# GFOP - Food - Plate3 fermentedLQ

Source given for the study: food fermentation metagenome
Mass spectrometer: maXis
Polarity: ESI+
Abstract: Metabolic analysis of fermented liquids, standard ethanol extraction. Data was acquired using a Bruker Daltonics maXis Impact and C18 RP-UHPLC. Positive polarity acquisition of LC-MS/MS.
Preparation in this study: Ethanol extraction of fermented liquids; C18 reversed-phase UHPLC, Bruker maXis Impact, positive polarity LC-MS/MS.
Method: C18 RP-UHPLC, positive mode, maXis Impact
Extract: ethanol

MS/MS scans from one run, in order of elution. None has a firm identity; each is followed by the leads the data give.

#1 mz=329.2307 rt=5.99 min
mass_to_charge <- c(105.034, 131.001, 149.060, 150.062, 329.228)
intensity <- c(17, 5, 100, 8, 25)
label <- c("C7H5O+", NA, "C9H9O2+", NA, NA)
Result: Likely formula C18H32O5 ([M+H]+, ion C18H33O5+). A better scan would help confirm this. (p = 0.75)

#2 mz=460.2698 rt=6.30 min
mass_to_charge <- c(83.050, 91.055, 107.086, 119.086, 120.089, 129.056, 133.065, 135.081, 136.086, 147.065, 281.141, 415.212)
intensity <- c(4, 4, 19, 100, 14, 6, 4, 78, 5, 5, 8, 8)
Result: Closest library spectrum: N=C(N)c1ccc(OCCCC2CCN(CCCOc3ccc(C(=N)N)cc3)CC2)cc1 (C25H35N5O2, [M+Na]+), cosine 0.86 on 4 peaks; too weak to name it. No formula scored well. By mass alone: 119.086 C9H11+, 107.086 C8H11+.

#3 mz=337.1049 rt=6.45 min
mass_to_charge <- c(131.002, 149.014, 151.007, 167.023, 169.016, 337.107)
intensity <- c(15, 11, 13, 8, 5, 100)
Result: Ion formula C18H18NaO5+; adduct and structure open. This ion alone may not settle the call.

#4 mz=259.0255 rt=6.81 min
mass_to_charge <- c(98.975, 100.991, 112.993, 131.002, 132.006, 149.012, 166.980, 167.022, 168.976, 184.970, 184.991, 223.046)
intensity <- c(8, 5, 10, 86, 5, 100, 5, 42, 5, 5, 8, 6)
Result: Reads as metal adduct ion. (p = 0.82)

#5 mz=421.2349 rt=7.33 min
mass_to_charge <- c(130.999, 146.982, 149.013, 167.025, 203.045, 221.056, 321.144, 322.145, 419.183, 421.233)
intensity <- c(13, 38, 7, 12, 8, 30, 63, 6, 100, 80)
label <- c(NA, "C2H5NaO4P+", NA, NA, "C6H13NaO4P+", NA, "C12H27NaO6P+", NA, NA, "precursor")
Result: C18H39O7P, seen as [M+Na]+; assigned to Tri(butoxyethyl)phosphate, CCCCOCCOP(=O)(OCCOCCCC)OCCOCCCC. Class: Organic phosphoric acids and derivatives. (p = 0.91).
Possible structures for C18H39O7P [M+Na]+ (probability): Tri(butoxyethyl)phosphate, CCCCOCCOP(=O)(OCCOCCCC)OCCOCCCC: 0.91; something else: 0.09

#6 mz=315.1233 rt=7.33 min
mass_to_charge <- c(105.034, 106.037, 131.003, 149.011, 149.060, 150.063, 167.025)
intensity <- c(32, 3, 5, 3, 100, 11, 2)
label <- c("C7H5O+", NA, NA, NA, "C9H9O2+", NA, NA)
Result: [M+H]+ of C18H18O5; best candidate, uncertain: Diethylene glycol dibenzoate, O=C(OCCOCCOC(=O)c1ccccc1)c1ccccc1. (p = 0.69).
Possible structures for C18H18O5 [M+H]+ (probability): Diethylene glycol dibenzoate, O=C(OCCOCCOC(=O)c1ccccc1)c1ccccc1: 0.69; something else: 0.31

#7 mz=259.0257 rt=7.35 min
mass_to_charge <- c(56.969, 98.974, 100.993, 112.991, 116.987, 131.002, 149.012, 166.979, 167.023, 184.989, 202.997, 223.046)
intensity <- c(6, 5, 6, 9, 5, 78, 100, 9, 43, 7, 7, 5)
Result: Reads as metal adduct ion. (p = 0.82)

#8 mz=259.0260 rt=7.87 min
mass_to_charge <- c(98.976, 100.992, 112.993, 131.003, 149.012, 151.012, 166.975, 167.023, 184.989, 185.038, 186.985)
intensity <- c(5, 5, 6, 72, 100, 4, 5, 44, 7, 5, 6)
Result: Reads as metal adduct ion. (p = 0.82)

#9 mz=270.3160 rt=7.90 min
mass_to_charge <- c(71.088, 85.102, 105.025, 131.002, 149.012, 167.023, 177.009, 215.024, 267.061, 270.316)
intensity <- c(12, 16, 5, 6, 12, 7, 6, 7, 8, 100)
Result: Ion formula C18H40N+; adduct and structure open.

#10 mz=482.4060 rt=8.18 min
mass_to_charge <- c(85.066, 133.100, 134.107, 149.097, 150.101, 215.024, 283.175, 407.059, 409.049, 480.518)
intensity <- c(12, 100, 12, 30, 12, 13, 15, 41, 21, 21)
label <- c("C5H9O+", "C10H13+", NA, "C10H13O+", NA, NA, "C12H27O7+", NA, NA, NA)
Result: Likely formula C25H52O7 ([M+NH4]+, ion C25H56NO7+). A better scan would help confirm this. (p = 0.89).
Possible structures for C25H52O7 [M+NH4]+ (probability): CCCCCCCCCCCCCOCCOCCOCCOCCOCCOCCO: 0.21; CCCCCCCCCCCC(C)OCCOCCOCCOCCOCCOCCO (in silico): 0.09; something else: 0.70

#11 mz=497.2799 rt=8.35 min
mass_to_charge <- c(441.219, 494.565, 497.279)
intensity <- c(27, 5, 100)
label <- c("C24H35NaO4P+", NA, "precursor")
Result: [M+Na]+ of C28H43O4P; best candidate, uncertain: bis(2,4-ditert-butylphenyl) hydrogen phosphate, CC(C)(C)c1ccc(OP(=O)(O)Oc2ccc(C(C)(C)C)cc2C(C)(C)C)c(C(C)(C)C)c1. This ion alone may not settle the call. (p = 0.54)

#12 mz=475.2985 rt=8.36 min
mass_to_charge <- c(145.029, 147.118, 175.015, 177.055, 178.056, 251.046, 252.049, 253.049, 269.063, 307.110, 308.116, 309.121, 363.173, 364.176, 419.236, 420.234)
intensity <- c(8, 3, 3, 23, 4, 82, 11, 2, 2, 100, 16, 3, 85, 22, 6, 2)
label <- c(NA, NA, NA, NA, NA, "C12H12O4P+", NA, NA, NA, "C16H20O4P+", NA, NA, "C20H28O4P+", NA, "C24H36O4P+", NA)
Result: [M+H]+ of C28H43O4P; best candidate, uncertain: bis(2,4-ditert-butylphenyl) hydrogen phosphate, CC(C)(C)c1ccc(OP(=O)(O)Oc2ccc(C(C)(C)C)cc2C(C)(C)C)c(C(C)(C)C)c1. (p = 0.55).
Possible structures for C28H43O4P [M+H]+ (probability): bis(2,4-ditert-butylphenyl) hydrogen phosphate, CC(C)(C)c1ccc(OP(=O)(O)Oc2ccc(C(C)(C)C)cc2C(C)(C)C)c(C(C)(C)C)c1: 0.55; something else: 0.45

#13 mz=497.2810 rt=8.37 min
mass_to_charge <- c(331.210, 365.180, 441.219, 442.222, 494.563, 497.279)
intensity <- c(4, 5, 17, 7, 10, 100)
label <- c(NA, NA, "C24H35NaO4P+", NA, NA, "precursor")
Result: [M+Na]+ of C28H43O4P; best candidate, uncertain: bis(2,4-ditert-butylphenyl) hydrogen phosphate, CC(C)(C)c1ccc(OP(=O)(O)Oc2ccc(C(C)(C)C)cc2C(C)(C)C)c(C(C)(C)C)c1. Class: Organic phosphoric acids and derivatives. This ion alone may not settle the call. (p = 0.51)

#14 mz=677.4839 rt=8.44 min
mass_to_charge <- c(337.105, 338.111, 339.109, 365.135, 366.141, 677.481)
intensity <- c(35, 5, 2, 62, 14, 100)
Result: Ion formula probably C34H70NaO11+. This ion alone may not settle the call.

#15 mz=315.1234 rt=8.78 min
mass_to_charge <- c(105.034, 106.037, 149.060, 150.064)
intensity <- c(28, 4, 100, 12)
label <- c("C7H5O+ benzoyl", NA, "C9H9O2+ (*CCOC(=O)c1ccccc1)", NA)
Result: [M+H]+ of C18H18O5, probably Diethylene glycol dibenzoate, O=C(OCCOCCOC(=O)c1ccccc1)c1ccccc1. (p = 0.84).
Possible structures for C18H18O5 [M+H]+ (probability): Diethylene glycol dibenzoate, O=C(OCCOCCOC(=O)c1ccccc1)c1ccccc1: 0.84; something else: 0.16

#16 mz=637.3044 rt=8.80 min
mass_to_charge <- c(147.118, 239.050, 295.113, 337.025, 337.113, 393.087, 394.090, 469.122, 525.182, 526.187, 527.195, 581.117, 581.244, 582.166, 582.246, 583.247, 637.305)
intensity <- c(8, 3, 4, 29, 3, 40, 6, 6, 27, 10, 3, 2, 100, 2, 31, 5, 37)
label <- c(NA, NA, NA, NA, NA, "C15H23O8P2+", NA, "C21H27O8P2+", "C25H35O8P2+", NA, NA, NA, "C29H43O8P2+", NA, NA, NA, "precursor")
Result: Ion formula probably C33H51O8P2+. (p = 0.58).
Possible structures for C33H50O8P2 [M+H]+ (probability): CC(C)(C)c1ccc(OP2(=O)OCC3(CO2)COP(=O)(Oc2ccc(C(C)(C)C)cc2C(C)(C)C)OC3)c(C(C)(C)C)c1: 0.47; something else: 0.53
